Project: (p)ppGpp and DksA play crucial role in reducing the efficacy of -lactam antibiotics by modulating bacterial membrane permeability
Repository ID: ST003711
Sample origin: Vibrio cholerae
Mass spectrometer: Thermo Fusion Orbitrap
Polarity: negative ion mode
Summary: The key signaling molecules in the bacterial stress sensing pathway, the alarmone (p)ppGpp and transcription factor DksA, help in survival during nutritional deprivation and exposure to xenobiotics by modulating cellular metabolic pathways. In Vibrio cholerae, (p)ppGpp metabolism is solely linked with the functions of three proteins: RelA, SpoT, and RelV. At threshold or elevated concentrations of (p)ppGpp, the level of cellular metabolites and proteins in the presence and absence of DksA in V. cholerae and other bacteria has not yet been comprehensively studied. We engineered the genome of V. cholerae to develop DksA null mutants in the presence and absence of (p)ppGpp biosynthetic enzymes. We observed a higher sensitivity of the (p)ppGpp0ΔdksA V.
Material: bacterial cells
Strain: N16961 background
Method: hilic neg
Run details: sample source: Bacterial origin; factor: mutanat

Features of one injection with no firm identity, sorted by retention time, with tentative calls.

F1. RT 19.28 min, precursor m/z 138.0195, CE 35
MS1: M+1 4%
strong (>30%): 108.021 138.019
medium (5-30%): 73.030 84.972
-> C6H4NO3-; most likely C6H5NO3 as [M-H]-. No structure assigned.

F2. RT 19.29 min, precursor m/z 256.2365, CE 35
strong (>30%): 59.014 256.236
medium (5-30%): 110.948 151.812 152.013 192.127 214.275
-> The ion is C16H31O2-. The selected precursor is its M+1 isotope peak.

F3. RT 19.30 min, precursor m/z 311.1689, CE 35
strong (>30%): 183.011 [C8H7O3S-] 311.168 [C17H27O3S- precursor]
medium (5-30%): 59.013 [C2H3O2-] 75.927 117.850 128.970 182.823 215.104
-> C17H27O3S-; most likely C17H28O3S as [M-H]-. No structure assigned. A better scan would help confirm this. The spectrum may be mixed.
Chance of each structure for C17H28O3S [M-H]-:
- 4-undecylbenzenesulfonic acid, CCCCCCCCCCCc1ccc(S(=O)(=O)O)cc1 4%
- 4-undecan-3-ylbenzenesulfonic acid, CCCCCCCCC(CC)c1ccc(S(=O)(=O)O)cc1 4%
- C11-LAS, CCCCCCC(CCCC)c1ccc(S(=O)(=O)O)cc1 3%
- something else 89%

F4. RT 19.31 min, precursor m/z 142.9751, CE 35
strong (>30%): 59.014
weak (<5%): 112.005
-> Best ion formula, uncertain: C2H4ClO5-. Another ion of the same compound would help confirm this. The spectrum may be mixed.

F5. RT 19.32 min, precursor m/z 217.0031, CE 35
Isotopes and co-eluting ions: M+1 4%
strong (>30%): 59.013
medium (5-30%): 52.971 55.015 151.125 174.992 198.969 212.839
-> Precursor loses C2H2O to 174.992. Candidate ion formulas, none certain: C4H11O6P2- (35% of fragment height).

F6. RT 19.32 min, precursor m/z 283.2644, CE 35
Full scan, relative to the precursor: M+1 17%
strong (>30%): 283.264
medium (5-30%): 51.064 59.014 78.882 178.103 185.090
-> C18H35O2-; most likely C18H36O2 as [M-H]-. No structure assigned.

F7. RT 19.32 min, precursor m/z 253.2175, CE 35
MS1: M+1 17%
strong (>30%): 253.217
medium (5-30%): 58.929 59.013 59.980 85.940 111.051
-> Best ion formula, uncertain: C16H29O2-.

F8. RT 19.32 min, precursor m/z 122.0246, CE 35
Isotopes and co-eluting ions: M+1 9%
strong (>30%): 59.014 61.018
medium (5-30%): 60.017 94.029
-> C6H4NO2-; most likely C6H5NO2 as [M-H]-. No structure assigned.

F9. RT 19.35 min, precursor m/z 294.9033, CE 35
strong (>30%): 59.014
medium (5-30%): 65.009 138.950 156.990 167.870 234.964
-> Likely salt cluster ion: C4H6O8ClK2-. A better scan would help confirm this.

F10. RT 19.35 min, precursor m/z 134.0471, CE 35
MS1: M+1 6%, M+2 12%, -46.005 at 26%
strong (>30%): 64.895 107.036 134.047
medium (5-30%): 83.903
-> The ion is C5H4N5-. A better scan would help confirm this.

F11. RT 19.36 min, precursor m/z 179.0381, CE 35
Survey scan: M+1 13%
strong (>30%): 59.014 [C2H3O2-]
medium (5-30%): 149.976 150.006
weak (<5%): 95.976
-> C6H11O4S-; most likely C6H12O4S as [M-H]-. No structure assigned. A better scan would help confirm this.

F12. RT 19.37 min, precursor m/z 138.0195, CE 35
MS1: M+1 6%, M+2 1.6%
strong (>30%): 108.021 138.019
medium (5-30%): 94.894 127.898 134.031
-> C6H4NO3-; most likely C6H5NO3 as [M-H]-. No structure assigned.

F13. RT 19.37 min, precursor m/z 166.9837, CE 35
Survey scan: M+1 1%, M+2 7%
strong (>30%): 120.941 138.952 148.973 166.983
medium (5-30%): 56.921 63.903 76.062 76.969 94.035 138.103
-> Likely inorganic or metal-containing ion.

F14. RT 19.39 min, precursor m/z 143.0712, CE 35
strong (>30%): 59.014 [C2H3O2-]
medium (5-30%): 80.916
weak (<5%): 58.073
-> C7H11O3-; most likely C7H12O3 as [M-H]-. No structure assigned. The spectrum may be mixed.

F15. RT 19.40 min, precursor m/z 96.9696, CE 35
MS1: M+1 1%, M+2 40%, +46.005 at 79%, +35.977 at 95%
strong (>30%): 60.993 [CHO3-]
medium (5-30%): 62.001 78.958 [CClO2-] 87.972 91.923
-> Best ion formula, uncertain: CH2ClO3-. A better scan would help confirm this.

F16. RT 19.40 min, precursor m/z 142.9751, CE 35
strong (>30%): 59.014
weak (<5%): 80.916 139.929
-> Best ion formula, uncertain: C2H4ClO5-. Another ion of the same compound would help confirm this. The spectrum may be mixed.
